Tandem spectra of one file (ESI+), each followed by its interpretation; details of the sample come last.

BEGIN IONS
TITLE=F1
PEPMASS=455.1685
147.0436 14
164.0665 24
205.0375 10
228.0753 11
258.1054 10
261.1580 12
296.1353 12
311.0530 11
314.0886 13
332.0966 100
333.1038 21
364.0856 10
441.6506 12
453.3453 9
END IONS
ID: No confident formula. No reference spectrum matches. RT 171 s.

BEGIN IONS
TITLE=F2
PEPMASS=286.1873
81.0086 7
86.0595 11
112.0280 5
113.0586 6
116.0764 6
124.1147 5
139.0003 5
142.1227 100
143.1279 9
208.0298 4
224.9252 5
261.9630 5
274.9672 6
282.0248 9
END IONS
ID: By mass alone: 86.0595 C4H8NO+. No confident formula. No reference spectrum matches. RT 102 s.

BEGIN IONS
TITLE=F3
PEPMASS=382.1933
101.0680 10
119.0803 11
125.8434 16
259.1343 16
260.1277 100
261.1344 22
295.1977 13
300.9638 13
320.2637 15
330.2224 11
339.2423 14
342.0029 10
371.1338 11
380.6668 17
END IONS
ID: By mass alone: 119.0803 C4H11N2O2+. No confident formula. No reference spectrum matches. RT 180 s.

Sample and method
Species: Homo sapiens
Instrument: impact
Preparation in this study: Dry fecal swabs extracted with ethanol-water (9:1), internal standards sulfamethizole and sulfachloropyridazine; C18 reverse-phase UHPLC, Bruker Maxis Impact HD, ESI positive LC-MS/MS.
Sample metadata: method: C18 reverse phase, ESI positive, Maxis Impact HD; extract: ethanol-water (9:1); time: day 0; clinical group: healthy; material: feces
Dataset: Malawi Legume Study
MassIVE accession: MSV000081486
